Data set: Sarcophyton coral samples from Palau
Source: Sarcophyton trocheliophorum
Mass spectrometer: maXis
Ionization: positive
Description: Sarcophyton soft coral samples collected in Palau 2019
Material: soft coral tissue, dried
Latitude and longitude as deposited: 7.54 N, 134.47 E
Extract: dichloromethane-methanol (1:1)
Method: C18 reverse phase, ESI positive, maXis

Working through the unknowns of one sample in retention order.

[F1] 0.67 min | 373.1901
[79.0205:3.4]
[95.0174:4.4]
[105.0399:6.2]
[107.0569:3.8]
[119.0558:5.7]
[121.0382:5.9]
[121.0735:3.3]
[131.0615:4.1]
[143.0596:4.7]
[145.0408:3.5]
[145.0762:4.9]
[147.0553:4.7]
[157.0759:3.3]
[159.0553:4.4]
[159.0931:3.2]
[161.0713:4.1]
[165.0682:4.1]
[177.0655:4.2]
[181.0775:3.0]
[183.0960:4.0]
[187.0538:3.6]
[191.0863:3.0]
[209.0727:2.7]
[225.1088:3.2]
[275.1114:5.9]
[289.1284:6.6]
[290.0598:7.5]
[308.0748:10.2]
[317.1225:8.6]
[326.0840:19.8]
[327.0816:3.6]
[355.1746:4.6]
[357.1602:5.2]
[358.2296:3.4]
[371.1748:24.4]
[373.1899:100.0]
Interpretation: Fragments with one fitting formula: 157.0759 C10H9N2+, 145.0762 C9H9N2+. No confident formula. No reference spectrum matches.

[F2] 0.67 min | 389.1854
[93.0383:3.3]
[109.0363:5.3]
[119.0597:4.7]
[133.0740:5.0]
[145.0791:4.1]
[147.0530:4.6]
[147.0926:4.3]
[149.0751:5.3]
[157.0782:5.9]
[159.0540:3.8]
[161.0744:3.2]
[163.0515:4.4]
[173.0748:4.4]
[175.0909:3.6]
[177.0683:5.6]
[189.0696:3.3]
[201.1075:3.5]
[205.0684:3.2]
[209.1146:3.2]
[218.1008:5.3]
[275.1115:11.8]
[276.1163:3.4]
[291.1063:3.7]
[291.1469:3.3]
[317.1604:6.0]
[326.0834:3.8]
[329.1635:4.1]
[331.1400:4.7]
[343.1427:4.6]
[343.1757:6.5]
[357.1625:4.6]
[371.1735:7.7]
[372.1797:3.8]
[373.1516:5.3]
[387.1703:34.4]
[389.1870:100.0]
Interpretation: Mass differences fit H2O to 371.1735, C2H6O to 343.1427, C2H4O2 to 329.1635. No confident formula. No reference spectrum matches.

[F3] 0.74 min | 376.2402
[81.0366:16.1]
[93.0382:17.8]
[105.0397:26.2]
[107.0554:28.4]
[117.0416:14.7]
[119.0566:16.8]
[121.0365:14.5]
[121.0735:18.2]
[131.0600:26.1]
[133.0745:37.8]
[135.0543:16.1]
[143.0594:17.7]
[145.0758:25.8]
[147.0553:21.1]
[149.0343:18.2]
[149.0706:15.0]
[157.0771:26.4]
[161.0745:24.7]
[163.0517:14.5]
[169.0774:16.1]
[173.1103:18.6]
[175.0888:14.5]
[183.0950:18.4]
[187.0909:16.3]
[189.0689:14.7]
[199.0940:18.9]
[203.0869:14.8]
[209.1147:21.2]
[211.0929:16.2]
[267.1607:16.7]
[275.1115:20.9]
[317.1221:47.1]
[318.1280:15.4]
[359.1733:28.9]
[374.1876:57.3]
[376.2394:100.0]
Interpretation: Fragments with one fitting formula: 145.0758 C9H9N2+, 131.0600 C8H7N2+. No confident formula. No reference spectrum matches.

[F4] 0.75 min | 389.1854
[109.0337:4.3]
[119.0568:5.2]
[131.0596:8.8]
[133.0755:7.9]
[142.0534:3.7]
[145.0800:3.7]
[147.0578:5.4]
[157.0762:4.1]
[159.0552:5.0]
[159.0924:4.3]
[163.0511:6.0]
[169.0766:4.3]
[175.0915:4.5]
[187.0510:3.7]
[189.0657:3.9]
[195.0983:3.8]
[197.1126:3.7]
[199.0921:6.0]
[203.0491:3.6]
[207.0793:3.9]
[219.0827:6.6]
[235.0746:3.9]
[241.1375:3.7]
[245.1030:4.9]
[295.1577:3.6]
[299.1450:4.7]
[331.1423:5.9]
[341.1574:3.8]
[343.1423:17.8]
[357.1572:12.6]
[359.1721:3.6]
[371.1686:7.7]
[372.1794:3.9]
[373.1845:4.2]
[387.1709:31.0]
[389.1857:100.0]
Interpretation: Mass differences fit C2H6O to 343.1423. Fragments with one fitting formula: 169.0766 C11H9N2+, 157.0762 C10H9N2+, 133.0755 C8H9N2+. No confident formula. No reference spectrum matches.

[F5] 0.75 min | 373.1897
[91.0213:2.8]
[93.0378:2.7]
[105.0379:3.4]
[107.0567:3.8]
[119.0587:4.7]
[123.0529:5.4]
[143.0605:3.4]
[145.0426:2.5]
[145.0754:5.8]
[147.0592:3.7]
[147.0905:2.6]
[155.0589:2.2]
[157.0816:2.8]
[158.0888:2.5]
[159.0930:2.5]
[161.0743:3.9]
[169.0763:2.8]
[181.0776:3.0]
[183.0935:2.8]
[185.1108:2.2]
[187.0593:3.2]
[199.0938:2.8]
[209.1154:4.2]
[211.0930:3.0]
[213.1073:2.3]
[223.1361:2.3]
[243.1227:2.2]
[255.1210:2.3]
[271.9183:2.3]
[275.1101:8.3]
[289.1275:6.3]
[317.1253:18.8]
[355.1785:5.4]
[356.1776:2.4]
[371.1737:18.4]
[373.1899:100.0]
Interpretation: Mass differences fit H2O to 355.1785, C4H8 to 317.1253. Fragments with one fitting formula: 143.0605 C9H7N2+. No confident formula. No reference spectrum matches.

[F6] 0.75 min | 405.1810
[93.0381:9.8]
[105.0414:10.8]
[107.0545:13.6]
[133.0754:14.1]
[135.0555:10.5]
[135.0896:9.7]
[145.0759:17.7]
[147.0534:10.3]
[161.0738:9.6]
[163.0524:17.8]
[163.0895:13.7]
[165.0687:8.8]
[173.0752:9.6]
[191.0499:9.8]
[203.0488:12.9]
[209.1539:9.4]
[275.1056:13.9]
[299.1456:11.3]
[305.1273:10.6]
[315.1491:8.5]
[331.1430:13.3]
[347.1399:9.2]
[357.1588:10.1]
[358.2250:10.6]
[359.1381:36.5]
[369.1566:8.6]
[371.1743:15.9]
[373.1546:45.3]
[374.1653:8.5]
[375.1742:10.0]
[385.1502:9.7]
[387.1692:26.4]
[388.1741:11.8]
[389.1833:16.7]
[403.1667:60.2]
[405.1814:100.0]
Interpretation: Mass differences fit H2O to 387.1692, CH4O to 373.1546, C2H6O to 359.1381. Ion formula probably C24H25N2O4+. A better scan would help confirm this.

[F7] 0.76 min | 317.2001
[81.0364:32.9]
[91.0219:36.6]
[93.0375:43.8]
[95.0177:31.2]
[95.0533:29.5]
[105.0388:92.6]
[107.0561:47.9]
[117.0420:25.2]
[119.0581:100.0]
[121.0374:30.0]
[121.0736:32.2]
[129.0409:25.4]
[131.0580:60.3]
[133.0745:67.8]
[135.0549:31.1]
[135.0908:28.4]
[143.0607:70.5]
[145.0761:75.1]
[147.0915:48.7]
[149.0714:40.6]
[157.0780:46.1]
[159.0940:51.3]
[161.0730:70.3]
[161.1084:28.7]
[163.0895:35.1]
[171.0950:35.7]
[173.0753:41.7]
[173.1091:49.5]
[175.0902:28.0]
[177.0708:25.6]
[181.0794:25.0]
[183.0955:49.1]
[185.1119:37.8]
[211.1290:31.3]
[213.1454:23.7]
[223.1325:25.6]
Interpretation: Fragments with one fitting formula: 147.0915 C9H11N2+, 145.0761 C9H9N2+, 143.0607 C9H7N2+. No confident formula. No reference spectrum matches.

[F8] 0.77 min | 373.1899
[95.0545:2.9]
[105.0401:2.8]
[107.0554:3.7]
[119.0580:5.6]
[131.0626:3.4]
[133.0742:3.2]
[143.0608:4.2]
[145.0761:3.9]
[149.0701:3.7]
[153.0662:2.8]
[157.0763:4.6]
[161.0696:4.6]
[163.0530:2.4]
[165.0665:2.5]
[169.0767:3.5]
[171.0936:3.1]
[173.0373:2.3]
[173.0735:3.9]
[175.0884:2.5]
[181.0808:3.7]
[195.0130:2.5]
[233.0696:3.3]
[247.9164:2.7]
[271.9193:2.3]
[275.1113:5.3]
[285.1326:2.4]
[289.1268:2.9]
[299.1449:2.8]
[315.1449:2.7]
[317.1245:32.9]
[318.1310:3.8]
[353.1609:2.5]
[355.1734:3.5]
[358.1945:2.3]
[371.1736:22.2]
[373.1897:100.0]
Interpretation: Fragments with one fitting formula: 157.0763 C10H9N2+, 153.0662 C7H9N2O2+, 145.0761 C9H9N2+, 143.0608 C9H7N2+. No confident formula. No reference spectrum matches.

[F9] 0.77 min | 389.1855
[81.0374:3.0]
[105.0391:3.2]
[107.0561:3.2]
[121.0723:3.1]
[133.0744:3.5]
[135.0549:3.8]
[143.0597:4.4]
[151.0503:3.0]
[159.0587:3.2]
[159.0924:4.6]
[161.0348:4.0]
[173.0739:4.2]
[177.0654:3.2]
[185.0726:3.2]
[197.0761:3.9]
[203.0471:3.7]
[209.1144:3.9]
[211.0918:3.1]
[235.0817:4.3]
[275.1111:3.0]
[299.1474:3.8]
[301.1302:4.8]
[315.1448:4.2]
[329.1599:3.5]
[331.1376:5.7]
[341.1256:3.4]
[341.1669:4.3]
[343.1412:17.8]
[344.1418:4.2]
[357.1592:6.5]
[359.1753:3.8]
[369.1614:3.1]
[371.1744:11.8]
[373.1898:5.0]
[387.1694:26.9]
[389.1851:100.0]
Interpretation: Mass differences fit H2O to 371.1744, CH2O to 359.1753, CH4O to 357.1592. No confident formula. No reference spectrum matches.

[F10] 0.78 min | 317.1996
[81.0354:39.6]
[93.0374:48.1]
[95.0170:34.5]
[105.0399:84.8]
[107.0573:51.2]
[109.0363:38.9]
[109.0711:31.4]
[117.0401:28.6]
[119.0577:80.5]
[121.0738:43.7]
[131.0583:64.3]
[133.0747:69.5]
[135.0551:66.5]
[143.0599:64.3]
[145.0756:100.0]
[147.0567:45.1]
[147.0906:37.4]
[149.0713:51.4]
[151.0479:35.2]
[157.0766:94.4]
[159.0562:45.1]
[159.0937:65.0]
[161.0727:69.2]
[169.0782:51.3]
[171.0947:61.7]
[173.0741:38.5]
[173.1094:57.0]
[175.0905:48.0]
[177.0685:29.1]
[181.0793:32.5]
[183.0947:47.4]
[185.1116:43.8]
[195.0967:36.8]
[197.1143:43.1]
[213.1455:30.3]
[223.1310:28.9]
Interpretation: Fragments with one fitting formula: 157.0766 C10H9N2+, 145.0756 C9H9N2+, 143.0599 C9H7N2+. No confident formula. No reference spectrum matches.

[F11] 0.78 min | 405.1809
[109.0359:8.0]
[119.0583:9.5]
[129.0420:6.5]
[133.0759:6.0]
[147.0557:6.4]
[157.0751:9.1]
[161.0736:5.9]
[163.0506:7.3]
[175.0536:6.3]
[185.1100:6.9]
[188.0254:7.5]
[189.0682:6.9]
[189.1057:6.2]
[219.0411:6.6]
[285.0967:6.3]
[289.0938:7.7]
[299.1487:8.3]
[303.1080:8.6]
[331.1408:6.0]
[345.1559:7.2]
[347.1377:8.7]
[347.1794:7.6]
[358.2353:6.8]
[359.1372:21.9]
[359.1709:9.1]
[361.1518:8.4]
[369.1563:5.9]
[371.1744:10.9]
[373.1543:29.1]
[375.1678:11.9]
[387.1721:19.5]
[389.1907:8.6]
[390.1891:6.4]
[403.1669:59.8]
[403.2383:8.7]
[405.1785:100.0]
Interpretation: Mass differences fit CH4O to 373.1543, C2H6O to 359.1372. Fragments: 373.1543 C23H21N2O3+, 347.1377 C21H19N2O3+, 163.0506 C8H7N2O2+, 157.0751 C10H9N2+. Ion formula probably C24H25N2O4+.

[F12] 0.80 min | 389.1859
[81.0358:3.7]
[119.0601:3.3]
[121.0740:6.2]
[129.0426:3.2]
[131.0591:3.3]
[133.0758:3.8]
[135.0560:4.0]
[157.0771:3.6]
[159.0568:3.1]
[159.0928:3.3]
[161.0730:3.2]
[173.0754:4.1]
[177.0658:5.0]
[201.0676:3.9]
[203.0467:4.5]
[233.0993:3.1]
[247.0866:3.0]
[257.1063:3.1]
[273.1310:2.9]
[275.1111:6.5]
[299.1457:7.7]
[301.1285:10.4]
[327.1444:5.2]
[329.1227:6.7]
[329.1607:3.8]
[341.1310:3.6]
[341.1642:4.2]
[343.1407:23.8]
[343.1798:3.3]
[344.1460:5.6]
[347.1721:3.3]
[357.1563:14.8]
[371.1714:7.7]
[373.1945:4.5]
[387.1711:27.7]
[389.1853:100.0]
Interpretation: Mass differences fit CH2O2 to 343.1798. Ion formula probably C24H25N2O3+. Possibly formed in the source.

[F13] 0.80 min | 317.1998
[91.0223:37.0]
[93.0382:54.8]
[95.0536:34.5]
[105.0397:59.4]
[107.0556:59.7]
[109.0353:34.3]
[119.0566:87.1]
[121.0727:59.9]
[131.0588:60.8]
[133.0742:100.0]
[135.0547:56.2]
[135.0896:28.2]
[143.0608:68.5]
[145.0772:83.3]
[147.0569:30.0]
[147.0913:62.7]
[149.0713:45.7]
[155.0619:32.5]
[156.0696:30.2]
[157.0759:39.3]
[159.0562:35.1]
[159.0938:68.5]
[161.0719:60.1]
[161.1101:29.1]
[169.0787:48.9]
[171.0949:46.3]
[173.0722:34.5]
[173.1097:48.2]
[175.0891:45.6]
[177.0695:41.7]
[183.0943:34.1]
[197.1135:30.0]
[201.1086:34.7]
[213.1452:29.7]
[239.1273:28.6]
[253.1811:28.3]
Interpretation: Fragments with one fitting formula: 157.0759 C10H9N2+, 147.0913 C9H11N2+, 143.0608 C9H7N2+. No confident formula. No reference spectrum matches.

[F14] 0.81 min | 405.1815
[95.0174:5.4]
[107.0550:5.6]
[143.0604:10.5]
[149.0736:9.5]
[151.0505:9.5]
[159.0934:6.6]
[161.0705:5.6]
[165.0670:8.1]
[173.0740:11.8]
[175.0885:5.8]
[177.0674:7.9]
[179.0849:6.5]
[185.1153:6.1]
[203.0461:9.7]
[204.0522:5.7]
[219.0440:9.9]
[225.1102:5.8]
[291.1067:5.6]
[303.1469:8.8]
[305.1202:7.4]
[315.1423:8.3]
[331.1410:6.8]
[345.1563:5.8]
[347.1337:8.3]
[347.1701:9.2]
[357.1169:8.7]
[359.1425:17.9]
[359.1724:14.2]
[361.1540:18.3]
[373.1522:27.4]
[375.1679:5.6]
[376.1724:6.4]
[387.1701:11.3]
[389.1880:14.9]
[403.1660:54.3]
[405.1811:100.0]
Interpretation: Mass differences fit H2O to 387.1701. Peaks explained: 387.1701 C24H23N2O3+, 361.1540 C22H21N2O3+, 203.0461 C10H7N2O3+, 143.0604 C9H7N2+. Ion formula probably C24H25N2O4+.

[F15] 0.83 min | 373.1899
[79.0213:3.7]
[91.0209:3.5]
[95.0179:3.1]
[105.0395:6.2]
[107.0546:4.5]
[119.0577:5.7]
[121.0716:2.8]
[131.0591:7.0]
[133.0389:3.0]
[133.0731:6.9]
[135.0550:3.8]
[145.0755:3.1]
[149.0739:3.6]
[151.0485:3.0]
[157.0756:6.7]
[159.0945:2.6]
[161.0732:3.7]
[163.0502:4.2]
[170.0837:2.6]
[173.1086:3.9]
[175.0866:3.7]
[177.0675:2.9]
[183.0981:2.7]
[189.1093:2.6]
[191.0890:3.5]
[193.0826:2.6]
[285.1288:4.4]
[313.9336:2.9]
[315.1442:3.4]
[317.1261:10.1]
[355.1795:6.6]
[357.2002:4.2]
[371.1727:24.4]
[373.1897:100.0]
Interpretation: Mass differences fit H2O to 355.1795, C4H8 to 317.1261. Fragments with one fitting formula: 157.0756 C10H9N2+, 145.0755 C9H9N2+. No confident formula. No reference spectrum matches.

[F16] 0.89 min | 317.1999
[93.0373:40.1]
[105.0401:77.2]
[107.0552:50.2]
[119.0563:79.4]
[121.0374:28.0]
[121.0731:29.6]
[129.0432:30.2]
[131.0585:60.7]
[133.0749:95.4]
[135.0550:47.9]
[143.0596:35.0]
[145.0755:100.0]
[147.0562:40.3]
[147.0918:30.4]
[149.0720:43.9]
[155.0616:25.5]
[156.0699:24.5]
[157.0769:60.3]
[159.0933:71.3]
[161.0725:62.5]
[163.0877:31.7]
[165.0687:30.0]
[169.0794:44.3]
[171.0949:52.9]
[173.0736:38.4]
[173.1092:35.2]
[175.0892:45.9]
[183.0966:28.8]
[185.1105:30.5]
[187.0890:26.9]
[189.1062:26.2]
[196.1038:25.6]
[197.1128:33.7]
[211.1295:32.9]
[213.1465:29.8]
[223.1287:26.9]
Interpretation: Fragments with one fitting formula: 147.0918 C9H11N2+, 145.0755 C9H9N2+. No confident formula. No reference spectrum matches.
